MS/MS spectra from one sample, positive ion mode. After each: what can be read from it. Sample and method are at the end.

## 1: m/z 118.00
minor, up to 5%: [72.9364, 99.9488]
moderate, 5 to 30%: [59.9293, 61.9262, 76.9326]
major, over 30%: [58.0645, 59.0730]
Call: Reads as inorganic or metal-containing ion. This scan alone may not settle the call. Estimated probability 0.78. RT 14.0 min.

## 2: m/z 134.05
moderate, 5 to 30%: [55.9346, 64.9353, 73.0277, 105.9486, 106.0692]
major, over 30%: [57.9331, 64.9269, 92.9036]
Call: Reads as inorganic or metal-containing ion. This scan alone may not settle the call. Estimated probability 0.78. RT 14.2 min.

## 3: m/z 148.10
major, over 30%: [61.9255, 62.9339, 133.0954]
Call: Reads as inorganic or metal-containing ion. This scan alone may not settle the call. Estimated probability 0.78. RT 14.0 min.

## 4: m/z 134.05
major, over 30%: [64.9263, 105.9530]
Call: Reads as inorganic or metal-containing ion. This scan alone may not settle the call. Estimated probability 0.78. RT 13.9 min.

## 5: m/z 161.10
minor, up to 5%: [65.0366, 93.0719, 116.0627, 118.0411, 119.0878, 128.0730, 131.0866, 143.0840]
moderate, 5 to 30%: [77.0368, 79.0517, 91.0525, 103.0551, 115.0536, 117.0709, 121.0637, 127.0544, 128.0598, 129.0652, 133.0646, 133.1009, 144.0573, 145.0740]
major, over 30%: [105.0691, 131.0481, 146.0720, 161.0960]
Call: No confident formula. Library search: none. RT 14.2 min.

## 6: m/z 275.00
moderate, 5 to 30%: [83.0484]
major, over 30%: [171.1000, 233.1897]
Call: Reads as inorganic or metal-containing ion. This scan alone may not settle the call. Estimated probability 0.78. RT 13.9 min.

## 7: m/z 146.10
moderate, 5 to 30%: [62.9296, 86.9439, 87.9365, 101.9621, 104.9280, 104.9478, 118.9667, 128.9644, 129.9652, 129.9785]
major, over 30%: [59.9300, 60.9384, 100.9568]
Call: Reads as inorganic or metal-containing ion. Estimated probability 0.80. RT 14.0 min.

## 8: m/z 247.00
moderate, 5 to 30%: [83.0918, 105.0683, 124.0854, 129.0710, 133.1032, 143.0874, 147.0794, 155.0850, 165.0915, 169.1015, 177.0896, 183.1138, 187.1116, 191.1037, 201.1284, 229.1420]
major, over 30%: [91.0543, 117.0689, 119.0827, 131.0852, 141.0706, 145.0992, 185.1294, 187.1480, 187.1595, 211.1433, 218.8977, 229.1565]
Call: Reads as inorganic or metal-containing ion. This scan alone may not settle the call. Estimated probability 0.78. RT 14.1 min.

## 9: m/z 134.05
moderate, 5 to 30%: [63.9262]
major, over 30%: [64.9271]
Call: Reads as inorganic or metal-containing ion. This scan alone may not settle the call. Estimated probability 0.78. RT 13.8 min.

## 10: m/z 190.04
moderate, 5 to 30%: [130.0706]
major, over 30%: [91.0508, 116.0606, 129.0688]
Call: Reads as inorganic or metal-containing ion. This scan alone may not settle the call. Estimated probability 0.78. RT 14.1 min.

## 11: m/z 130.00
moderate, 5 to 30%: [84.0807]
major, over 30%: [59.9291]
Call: Reads as inorganic or metal-containing ion. This scan alone may not settle the call. Estimated probability 0.78. RT 13.9 min.

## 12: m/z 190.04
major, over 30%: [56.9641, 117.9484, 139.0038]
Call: Reads as inorganic or metal-containing ion. This scan alone may not settle the call. Estimated probability 0.78. RT 14.0 min.

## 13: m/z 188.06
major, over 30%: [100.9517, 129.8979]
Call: Reads as inorganic or metal-containing ion. This scan alone may not settle the call. Estimated probability 0.78. RT 13.9 min.

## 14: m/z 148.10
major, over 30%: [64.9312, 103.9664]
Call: Reads as inorganic or metal-containing ion. This scan alone may not settle the call. Estimated probability 0.78. RT 13.9 min.

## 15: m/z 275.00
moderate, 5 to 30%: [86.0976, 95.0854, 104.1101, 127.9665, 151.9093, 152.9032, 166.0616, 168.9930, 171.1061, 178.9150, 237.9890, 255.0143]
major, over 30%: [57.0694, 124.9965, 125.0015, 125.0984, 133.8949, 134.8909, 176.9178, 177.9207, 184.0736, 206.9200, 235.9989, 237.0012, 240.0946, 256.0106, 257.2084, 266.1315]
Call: No confident formula. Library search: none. RT 14.1 min.

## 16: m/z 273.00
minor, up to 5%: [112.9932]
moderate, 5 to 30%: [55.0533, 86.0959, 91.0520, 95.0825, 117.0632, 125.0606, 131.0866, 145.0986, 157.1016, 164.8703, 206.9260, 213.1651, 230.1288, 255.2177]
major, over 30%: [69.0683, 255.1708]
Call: Reads as inorganic or metal-containing ion. This scan alone may not settle the call. Estimated probability 0.78. RT 14.1 min.

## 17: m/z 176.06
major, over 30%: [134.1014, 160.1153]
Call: Reads as inorganic or metal-containing ion. This scan alone may not settle the call. Estimated probability 0.78. RT 14.1 min.

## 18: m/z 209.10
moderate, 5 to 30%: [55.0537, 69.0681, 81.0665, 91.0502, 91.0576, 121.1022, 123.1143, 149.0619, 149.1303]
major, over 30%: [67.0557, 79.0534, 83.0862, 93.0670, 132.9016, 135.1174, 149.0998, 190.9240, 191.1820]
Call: Reads as inorganic or metal-containing ion. This scan alone may not settle the call. Estimated probability 0.78. RT 14.0 min.

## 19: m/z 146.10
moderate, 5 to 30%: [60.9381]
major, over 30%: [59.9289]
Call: Reads as inorganic or metal-containing ion. This scan alone may not settle the call. Estimated probability 0.78. RT 13.9 min.

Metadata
Source: Mus musculus
Mass spectrometer: ABI Sciex 5600 TripleTOF
Treatment: none (chow diet)
Genotype: wild type
Material: serum
This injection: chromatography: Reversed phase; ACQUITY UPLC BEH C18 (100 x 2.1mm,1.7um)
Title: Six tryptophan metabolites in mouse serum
